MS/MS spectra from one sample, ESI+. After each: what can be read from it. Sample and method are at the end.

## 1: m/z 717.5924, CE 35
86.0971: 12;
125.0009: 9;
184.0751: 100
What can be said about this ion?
A weak lead: SM 35:1;O2, C40H82N2O6P, [M]+. Estimated probability 0.54. Observed at 7.0 min.
Peak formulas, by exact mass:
86.0971 C5H12N+
125.0009 C2H6O4P+
184.0751 C12H10NO+

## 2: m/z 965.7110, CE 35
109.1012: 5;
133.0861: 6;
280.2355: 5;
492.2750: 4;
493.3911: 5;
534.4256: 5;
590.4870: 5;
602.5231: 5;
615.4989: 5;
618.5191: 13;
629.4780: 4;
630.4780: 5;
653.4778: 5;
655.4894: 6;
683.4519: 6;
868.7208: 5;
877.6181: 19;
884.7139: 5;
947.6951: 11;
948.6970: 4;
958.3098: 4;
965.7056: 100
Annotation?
Low-mass fragments fit 109.1012 C8H13+. The spectrum may be mixed. Observed at 7.0 min.

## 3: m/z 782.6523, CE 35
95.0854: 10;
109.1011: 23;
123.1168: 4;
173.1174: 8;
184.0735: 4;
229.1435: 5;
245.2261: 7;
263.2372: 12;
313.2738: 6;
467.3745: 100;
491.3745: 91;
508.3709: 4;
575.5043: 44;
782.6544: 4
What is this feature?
Tentative composition C46H88NO8+. Observed at 7.0 min.
Peak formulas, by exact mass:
95.0854 C7H11+
109.1011 C8H13+
123.1168 C9H15+
173.1174 C9H17O3+
229.1435 C12H21O4+
245.2261 C18H29+
263.2372 C18H31O+
313.2738 C19H37O3+
467.3745 C28H51O5+
575.5043 C37H67O4+
782.6544 C46H88NO8+ (precursor)

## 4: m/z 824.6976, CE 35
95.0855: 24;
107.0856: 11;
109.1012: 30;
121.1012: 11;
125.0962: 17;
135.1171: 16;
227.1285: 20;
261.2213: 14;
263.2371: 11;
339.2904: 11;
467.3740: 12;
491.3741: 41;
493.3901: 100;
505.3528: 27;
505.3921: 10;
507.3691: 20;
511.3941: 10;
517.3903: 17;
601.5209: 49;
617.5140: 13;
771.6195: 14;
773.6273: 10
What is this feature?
Low-mass fragments fit 135.1171 C10H15+, 125.0962 C8H13O+, 121.1012 C9H13+, 109.1012 C8H13+, 107.0856 C8H11+, 95.0855 C7H11+. Observed at 7.0 min.

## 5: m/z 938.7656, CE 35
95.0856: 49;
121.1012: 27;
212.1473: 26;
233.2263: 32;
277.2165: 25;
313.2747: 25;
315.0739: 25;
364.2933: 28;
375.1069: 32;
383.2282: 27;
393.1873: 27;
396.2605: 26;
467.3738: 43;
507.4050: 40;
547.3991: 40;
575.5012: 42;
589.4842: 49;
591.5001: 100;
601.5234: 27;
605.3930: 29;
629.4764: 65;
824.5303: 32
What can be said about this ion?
Low-mass fragments fit 121.1012 C9H13+, 95.0856 C7H11+. Observed at 7.0 min.

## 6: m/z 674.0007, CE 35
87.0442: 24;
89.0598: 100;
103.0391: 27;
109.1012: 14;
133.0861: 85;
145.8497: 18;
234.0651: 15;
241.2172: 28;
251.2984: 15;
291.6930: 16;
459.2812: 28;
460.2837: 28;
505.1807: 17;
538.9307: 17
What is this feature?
Low-mass fragments fit 109.1012 C8H13+, 103.0391 C4H7O3+, 89.0598 C4H9O2+, 87.0442 C4H7O2+. Often a marker: 89.0598 (polyethylene glycol unit); isomers are possible. The spectrum may be mixed. Observed at 7.0 min.

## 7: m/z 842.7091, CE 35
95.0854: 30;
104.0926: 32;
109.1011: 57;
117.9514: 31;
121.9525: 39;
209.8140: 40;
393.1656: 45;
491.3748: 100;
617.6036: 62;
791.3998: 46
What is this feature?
Tentative composition C49H96NO9+. Observed at 7.0 min.

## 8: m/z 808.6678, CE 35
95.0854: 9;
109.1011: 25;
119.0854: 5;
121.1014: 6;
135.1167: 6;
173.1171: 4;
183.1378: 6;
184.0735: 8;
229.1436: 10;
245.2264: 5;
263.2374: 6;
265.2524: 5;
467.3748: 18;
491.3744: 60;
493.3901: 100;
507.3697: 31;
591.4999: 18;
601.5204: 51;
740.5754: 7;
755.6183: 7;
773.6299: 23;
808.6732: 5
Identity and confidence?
Tentative composition C48H90NO8+. Observed at 7.0 min.
Peak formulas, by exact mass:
95.0854 C7H11+
109.1011 C8H13+
119.0854 C9H11+
121.1014 C9H13+
135.1167 C10H15+
173.1171 C9H17O3+
183.1378 C11H19O2+
229.1436 C12H21O4+
245.2264 C18H29+
263.2374 C18H31O+
265.2524 C18H33O+
467.3748 C28H51O5+
491.3744 C30H51O5+
493.3901 C30H53O5+
507.3697 C30H51O6+
591.4999 C37H67O5+
601.5204 C39H69O4+
755.6183 C48H83O6+ loss of 2 H2O + NH3
773.6299 C48H85O7+ loss of H2O + NH3
808.6732 C48H90NO8+ (precursor)

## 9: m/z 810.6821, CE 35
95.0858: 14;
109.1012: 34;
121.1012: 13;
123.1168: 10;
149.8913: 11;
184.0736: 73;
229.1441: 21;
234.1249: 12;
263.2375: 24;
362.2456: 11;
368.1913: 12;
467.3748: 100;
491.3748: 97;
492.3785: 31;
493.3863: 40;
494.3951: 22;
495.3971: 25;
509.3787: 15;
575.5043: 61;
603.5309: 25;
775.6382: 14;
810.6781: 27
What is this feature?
Low-mass fragments fit 123.1168 C9H15+, 121.1012 C9H13+, 109.1012 C8H13+, 95.0858 C7H11+. Observed at 7.0 min.

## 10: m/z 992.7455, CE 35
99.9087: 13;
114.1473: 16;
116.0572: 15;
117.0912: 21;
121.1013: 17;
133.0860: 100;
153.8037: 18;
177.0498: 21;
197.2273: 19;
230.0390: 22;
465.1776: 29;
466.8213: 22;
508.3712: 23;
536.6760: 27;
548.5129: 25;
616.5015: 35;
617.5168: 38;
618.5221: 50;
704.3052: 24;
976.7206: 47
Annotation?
Low-mass fragments fit 121.1013 C9H13+, 117.0912 C6H13O2+. The spectrum may be mixed. Observed at 7.0 min.

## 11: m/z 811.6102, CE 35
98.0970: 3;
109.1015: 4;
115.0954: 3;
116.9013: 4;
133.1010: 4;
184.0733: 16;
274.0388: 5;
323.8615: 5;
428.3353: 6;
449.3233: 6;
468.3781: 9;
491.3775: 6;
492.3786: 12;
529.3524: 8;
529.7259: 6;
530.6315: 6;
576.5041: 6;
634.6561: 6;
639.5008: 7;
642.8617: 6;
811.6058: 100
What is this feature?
Low-mass fragments fit 109.1015 C8H13+, 98.0970 C6H12N+. The spectrum may be mixed. Observed at 7.0 min.

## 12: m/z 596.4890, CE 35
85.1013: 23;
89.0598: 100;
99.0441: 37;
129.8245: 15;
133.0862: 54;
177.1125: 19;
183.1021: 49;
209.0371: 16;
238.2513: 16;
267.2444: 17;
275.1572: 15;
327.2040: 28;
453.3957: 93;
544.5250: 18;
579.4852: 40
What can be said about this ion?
Tentative composition C35H66NO6+. The call may need more than this one scan. Estimated probability 0.68. The spectrum may be mixed. Observed at 7.0 min.
Peak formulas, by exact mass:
85.1013 C6H13+
99.0441 C5H7O2+
183.1021 C10H15O3+
327.2040 C17H29NO5+•
453.3957 C28H53O4+ loss of C7H13NO2
579.4852 C35H65NO5+•

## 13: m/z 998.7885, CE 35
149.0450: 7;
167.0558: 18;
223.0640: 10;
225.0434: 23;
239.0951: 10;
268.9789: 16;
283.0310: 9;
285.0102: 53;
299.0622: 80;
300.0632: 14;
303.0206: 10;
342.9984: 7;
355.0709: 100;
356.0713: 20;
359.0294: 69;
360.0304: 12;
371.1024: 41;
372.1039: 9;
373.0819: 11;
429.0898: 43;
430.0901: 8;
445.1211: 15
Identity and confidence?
Reads as siloxane background ion. Estimated probability 0.95. The spectrum may be mixed. Observed at 7.0 min.

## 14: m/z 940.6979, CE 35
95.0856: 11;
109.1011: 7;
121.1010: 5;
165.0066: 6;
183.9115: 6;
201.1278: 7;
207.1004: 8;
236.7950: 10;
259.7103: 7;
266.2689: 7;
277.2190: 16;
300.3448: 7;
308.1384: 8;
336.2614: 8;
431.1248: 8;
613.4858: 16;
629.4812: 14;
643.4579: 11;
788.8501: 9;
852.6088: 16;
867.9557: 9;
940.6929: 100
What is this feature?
Low-mass fragments fit 121.1010 C9H13+, 109.1011 C8H13+, 95.0856 C7H11+. Observed at 7.1 min.

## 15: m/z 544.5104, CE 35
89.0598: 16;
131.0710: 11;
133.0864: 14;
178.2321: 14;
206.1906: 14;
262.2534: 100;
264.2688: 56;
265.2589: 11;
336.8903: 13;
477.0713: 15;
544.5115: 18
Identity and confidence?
Tentative composition C36H66NO2+. Estimated probability 0.85. Observed at 7.1 min.
Peak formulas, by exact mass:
206.1906 C14H24N+
262.2534 C18H32N+
264.2688 C18H34N+
544.5115 C36H66NO2+ (precursor)

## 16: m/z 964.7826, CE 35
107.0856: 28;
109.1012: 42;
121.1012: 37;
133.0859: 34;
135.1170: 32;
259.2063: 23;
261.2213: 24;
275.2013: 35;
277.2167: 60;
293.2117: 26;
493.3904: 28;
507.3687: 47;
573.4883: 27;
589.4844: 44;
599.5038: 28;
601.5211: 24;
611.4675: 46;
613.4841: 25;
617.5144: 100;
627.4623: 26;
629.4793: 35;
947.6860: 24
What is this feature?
Low-mass fragments fit 135.1170 C10H15+, 121.1012 C9H13+, 109.1012 C8H13+, 107.0856 C8H11+. Observed at 7.1 min.

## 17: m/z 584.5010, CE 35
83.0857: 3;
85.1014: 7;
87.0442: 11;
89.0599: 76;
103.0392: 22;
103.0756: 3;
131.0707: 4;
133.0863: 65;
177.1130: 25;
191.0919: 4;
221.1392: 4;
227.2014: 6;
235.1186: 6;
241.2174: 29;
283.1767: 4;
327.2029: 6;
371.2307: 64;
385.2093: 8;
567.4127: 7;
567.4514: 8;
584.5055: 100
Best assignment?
Low-mass fragments fit 131.0707 C6H11O3+, 103.0392 C4H7O3+, 89.0599 C4H9O2+, 87.0442 C4H7O2+, 85.1014 C6H13+. Often a marker: 89.0599 (polyethylene glycol unit); isomers are possible. The spectrum may be mixed. Observed at 7.1 min.

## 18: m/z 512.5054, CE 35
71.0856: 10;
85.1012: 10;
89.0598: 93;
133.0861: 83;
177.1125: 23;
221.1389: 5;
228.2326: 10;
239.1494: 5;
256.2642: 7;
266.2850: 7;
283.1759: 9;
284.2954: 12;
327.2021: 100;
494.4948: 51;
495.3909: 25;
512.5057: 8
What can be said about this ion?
The ion is C32H66NO3+. Class: Sphingolipids. Estimated probability 0.95. The spectrum may be mixed. Observed at 7.1 min.
Peak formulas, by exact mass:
71.0856 C5H11+
85.1012 C6H13+
228.2326 C14H30NO+
256.2642 C16H34NO+
266.2850 C18H36N+
284.2954 C18H38NO+
494.4948 C32H64NO2+ loss of H2O
512.5057 C32H66NO3+ (precursor)

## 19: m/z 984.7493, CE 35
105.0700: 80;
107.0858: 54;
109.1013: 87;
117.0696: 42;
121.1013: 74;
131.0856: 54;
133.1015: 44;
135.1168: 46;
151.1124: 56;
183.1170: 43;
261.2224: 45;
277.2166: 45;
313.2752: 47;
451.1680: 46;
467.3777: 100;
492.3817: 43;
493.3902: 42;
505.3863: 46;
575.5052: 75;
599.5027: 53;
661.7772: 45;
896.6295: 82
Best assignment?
Low-mass fragments fit 151.1124 C10H15O+, 135.1168 C10H15+, 131.0856 C10H11+, 121.1013 C9H13+, 117.0696 C9H9+, 109.1013 C8H13+, 107.0858 C8H11+, 105.0700 C8H9+. The spectrum may be mixed. Observed at 7.1 min.

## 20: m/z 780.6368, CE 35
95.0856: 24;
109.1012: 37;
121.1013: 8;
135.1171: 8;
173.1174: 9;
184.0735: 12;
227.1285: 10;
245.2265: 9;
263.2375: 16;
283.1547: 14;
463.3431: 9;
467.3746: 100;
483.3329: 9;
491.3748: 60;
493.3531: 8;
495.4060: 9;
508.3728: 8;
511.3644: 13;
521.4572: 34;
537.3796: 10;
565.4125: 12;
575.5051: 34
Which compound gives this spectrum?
Tentative composition C46H86NO8+. Observed at 7.1 min.
Peak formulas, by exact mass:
95.0856 C7H11+
109.1012 C8H13+
121.1013 C9H13+
135.1171 C10H15+
173.1174 C9H17O3+
184.0735 C9H12O4+•
227.1285 C12H19O4+
245.2265 C18H29+
263.2375 C18H31O+
283.1547 C15H23O5+
463.3431 C28H47O5+
467.3746 C28H51O5+
483.3329 C27H47O7+
491.3748 C30H51O5+
493.3531 C29H49O6+
495.4060 C30H55O5+
511.3644 C29H51O7+
521.4572 C33H61O4+
537.3796 C31H53O7+
565.4125 C33H57O7+
575.5051 C37H67O4+

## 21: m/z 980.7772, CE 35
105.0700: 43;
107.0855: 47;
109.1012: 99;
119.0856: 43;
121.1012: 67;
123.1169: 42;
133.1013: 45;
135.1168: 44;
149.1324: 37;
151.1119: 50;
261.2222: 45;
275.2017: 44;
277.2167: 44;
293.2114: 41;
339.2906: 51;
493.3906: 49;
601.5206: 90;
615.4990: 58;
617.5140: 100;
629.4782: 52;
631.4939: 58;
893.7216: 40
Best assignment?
Low-mass fragments fit 151.1119 C10H15O+, 149.1324 C11H17+, 135.1168 C10H15+, 123.1169 C9H15+, 121.1012 C9H13+, 119.0856 C9H11+, 109.1012 C8H13+, 107.0855 C8H11+, 105.0700 C8H9+. Observed at 7.1 min.

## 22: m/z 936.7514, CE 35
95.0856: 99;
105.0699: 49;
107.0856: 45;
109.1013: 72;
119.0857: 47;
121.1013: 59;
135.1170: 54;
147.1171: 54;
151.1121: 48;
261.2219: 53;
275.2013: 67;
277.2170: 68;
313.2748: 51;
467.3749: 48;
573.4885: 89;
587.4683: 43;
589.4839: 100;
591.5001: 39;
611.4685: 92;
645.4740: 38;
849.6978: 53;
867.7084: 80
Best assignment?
Tentative composition C55H102NO10+. Estimated probability 0.65. Observed at 7.1 min.
Peak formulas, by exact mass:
95.0856 C7H11+
105.0699 C8H9+
107.0856 C8H11+
109.1013 C8H13+
119.0857 C9H11+
121.1013 C9H13+
135.1170 C10H15+
147.1171 C11H15+
151.1121 C10H15O+
261.2219 C18H29O+
275.2013 C18H27O2+
277.2170 C18H29O2+
313.2748 C19H37O3+
467.3749 C28H51O5+
573.4885 C37H65O4+
587.4683 C37H63O5+
589.4839 C37H65O5+
591.5001 C37H67O5+

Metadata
Organism or sample type: Homo sapiens
Acquired on: Obitrap ID-X Tribrid
Clinical group: deceased body donor
Time: 2-10 days (fresh, pre-placement)
Material: tibial bone
Decomposition stage: Fresh
Method: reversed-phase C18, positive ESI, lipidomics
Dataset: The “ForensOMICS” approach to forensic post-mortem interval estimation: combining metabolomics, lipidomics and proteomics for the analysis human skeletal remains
